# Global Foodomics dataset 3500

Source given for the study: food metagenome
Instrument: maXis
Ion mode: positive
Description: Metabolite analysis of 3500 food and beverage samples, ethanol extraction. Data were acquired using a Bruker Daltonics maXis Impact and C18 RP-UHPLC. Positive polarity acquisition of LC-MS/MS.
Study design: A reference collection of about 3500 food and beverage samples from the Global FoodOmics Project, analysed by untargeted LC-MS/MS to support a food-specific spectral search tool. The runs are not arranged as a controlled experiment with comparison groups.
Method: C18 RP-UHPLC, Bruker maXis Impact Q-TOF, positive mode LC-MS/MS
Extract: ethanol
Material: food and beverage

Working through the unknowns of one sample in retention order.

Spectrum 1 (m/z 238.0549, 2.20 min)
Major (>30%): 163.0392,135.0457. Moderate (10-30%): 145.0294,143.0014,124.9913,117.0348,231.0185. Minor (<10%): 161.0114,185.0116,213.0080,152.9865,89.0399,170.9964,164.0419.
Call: Reads as calcium adduct ion (CaC7H18O4S+).

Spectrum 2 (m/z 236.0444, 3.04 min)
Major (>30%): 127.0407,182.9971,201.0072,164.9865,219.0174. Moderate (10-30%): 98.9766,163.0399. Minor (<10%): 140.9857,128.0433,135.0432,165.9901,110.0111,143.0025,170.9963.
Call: Mass differences fit NH3 to 219.0174, H2O + NH3 to 201.0072.

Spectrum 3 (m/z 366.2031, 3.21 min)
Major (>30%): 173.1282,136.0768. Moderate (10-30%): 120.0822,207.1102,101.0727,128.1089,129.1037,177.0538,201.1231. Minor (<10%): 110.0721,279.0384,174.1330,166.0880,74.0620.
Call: C18H28N3O5+; most likely C18H27N3O5 as [M+H]+. No structure assigned.
Peak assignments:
  74.0620 = C3H8NO+
  101.0727 = C4H9N2O+
  110.0721 = C5H8N3+
  120.0822 = C8H10N+
  128.1089 = C7H14NO+
  129.1037 = C6H13N2O+
  136.0768 = C8H10NO+
  166.0880 = C9H12NO2+
  173.1282 = C8H17N2O2+
  177.0538 = C10H9O3+
  201.1231 = C9H17N2O3+

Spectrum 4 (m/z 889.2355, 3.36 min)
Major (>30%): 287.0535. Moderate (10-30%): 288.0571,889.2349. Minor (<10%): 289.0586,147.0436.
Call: [M]+ of C41H45O22; probably O=C(C=Cc1ccc(O)cc1)OCC1OC(Oc2cc3c(OC4OC(CO)C(O)C(O)C4O)cc(O)cc3[o+]c2-c2ccc(O)c(O)c2)C(OC2OCC(O)C(O)C2O)C(O)C1O or a near isomer.
Candidates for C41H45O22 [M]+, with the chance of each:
  Cyanidin 3-[6-(6-p-coumarylglucosyl)-2-xylosylgalactoside], O=C(C=Cc1ccc(O)cc1)OCC1OC(OCC2OC(Oc3cc4c(O)cc(O)cc4[o+]c3-c3ccc(O)c(O)c3)C(OC3OCC(O)C(O)C3O)C(O)C2O)C(O)C(O)C1O 0.10
  O=C(C=Cc1ccc(O)cc1)OCC1OC(OCC2OC(Oc3cc4c(O)cc(O)cc4[o+]c3-c3ccc(O)c(O)c3)C(OCC3OC(O)C(O)C3O)C(O)C2O)C(O)C(O)C1O 0.05
  O=C(C=Cc1ccc(O)cc1)OCC1OC(Oc2cc3c(OC4OC(CO)C(O)C(O)C4O)cc(O)cc3[o+]c2-c2ccc(O)c(O)c2)C(OC2OCC(O)C(O)C2O)C(O)C1O 0.03
  other 0.82
Peak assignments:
  287.0535 = C15H11O6+
  889.2349 = precursor

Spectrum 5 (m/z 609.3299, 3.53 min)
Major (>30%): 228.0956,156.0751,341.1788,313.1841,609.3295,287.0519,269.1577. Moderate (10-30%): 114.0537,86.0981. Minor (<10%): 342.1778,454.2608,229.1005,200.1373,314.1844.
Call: Small ions: 86.0981 C5H12N+.

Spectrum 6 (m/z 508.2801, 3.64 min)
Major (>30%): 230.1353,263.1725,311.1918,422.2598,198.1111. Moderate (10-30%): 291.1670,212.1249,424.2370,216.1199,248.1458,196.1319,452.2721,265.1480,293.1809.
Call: C24H38N5O7+; most likely C24H37N5O7 as [M+H]+. No structure assigned. This scan alone may not settle the call.
Candidates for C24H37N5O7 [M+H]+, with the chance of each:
  CC(C)CC(NC(=O)C(C)N)C(=O)NCC(=O)NC(C(=O)NC(Cc1ccccc1)C(=O)O)C(C)O (in silico) 0.11
  other 0.89
Peak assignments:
  212.1249 = C6H18N3O5+
  248.1458 = C18H18N+
  293.1809 = C11H25N4O5+
  311.1918 = C11H27N4O6+
  452.2721 = C23H38N3O6+ loss of CN2O

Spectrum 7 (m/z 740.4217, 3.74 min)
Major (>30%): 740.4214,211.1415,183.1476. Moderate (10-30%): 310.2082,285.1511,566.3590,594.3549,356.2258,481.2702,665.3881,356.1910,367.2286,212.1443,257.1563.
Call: Tentative composition C33H58N9O10+. This scan alone may not settle the call.
Peak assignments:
  665.3881 = C32H53N6O9+ loss of CH5N3O

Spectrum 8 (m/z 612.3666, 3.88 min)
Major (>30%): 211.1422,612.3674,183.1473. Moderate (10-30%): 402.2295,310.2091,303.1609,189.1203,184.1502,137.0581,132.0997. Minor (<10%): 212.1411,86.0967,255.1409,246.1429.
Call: Small ions: 86.0967 C5H12N+.
